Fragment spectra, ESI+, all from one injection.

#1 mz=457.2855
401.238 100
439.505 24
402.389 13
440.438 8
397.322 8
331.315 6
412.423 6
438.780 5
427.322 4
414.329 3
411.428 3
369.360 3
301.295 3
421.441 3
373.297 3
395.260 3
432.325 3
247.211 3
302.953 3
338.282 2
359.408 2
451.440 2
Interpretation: Best ion formula, uncertain: C28H42O3P+. This scan alone may not settle the call. RT 43.0 min.

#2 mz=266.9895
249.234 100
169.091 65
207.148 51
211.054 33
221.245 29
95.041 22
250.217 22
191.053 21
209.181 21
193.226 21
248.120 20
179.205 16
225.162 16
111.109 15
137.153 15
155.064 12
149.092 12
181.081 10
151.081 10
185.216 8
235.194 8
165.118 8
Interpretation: Likely inorganic or metal-containing ion. This scan alone may not settle the call. RT 43.2 min.

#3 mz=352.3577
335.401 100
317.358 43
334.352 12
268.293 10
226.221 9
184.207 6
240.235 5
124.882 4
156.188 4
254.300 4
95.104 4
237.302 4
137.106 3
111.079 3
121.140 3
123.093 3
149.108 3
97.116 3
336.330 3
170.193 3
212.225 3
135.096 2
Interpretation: Ion formula C23H46NO+; adduct and structure open. This scan alone may not settle the call. Much of the strong signal is not assigned to this ion. RT 43.6 min.

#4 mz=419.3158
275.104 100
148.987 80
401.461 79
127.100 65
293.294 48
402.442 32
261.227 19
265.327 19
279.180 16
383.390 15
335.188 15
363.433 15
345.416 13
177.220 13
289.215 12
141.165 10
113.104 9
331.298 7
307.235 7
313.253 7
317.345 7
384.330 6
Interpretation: Ion formula C26H43O4+; adduct and structure open. This scan alone may not settle the call. Much of the strong signal is not assigned to this ion. RT 43.9 min.

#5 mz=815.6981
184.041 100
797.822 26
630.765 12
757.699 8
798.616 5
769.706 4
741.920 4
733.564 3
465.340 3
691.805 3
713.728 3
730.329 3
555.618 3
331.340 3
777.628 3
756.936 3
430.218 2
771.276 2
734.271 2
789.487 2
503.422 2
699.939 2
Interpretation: Best ion formula, uncertain: C47H96N2O6P+. RT 43.9 min.

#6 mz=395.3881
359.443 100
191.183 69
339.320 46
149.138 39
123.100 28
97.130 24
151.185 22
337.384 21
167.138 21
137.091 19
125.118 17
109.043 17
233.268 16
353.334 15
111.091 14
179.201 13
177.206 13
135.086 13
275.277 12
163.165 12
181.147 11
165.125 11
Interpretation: Ion formula C26H51O2+; adduct and structure open. This scan alone may not settle the call. Much of the strong signal is not assigned to this ion. RT 44.2 min.

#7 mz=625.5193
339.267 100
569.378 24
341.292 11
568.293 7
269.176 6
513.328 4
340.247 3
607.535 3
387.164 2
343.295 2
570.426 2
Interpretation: Best ion formula, uncertain: C41H69O4+. RT 44.3 min.

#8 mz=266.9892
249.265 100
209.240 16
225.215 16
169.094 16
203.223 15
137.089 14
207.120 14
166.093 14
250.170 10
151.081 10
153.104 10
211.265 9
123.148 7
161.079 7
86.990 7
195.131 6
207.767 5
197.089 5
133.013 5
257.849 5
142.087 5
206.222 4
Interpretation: Likely inorganic or metal-containing ion. This scan alone may not settle the call. RT 44.7 min.

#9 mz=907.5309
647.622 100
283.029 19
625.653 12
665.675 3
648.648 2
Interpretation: Ion formula C47H81NaO13P+; adduct and structure open. This scan alone may not settle the call. Much of the strong signal is not assigned to this ion. RT 45.4 min.

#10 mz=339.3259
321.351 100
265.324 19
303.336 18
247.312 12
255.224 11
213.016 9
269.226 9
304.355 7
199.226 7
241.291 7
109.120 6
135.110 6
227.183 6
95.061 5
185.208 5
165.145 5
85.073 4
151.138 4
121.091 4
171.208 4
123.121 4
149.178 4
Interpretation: Best ion formula, uncertain: C22H43O2+. This scan alone may not settle the call. Much of the strong signal is not assigned to this ion. RT 45.9 min.

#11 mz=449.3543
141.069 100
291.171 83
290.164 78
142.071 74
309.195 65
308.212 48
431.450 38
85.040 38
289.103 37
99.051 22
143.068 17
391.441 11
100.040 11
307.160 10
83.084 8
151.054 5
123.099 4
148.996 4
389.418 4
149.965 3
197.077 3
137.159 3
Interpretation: By mass alone: 141.069 C11H9+, 100.040 C4H6NO2+, 85.040 C3H5N2O+. RT 46.2 min.

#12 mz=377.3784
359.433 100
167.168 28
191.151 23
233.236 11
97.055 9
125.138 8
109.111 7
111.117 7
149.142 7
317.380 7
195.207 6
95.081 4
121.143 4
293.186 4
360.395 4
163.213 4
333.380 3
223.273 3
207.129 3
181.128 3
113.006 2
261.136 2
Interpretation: Best ion formula, uncertain: C26H49O+. This scan alone may not settle the call. Much of the strong signal is not assigned to this ion. RT 47.1 min.

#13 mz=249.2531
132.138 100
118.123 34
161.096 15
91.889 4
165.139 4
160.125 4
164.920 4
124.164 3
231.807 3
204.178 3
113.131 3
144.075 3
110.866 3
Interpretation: By mass alone: 132.138 C7H18NO+, 118.123 C6H16NO+. RT 47.1 min.

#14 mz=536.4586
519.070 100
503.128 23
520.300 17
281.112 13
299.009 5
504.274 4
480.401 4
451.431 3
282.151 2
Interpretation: Likely siloxane background ion. This scan alone may not settle the call. RT 47.1 min.

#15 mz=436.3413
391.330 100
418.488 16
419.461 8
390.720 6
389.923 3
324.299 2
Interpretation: Best ion formula, uncertain: C26H46NO4+. This scan alone may not settle the call. Much of the strong signal is not assigned to this ion. RT 47.3 min.

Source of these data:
Organism or sample type: Homo sapiens
MS platform: LTQ Orbitrap Velos
Sample metadata: treatment: icMERS-CoV infection; time: 0 h; material: primary lung fibroblasts; method: lipidomics LC-MS/MS, positive mode, HSS T3, LTQ Orbitrap Velos
Dataset: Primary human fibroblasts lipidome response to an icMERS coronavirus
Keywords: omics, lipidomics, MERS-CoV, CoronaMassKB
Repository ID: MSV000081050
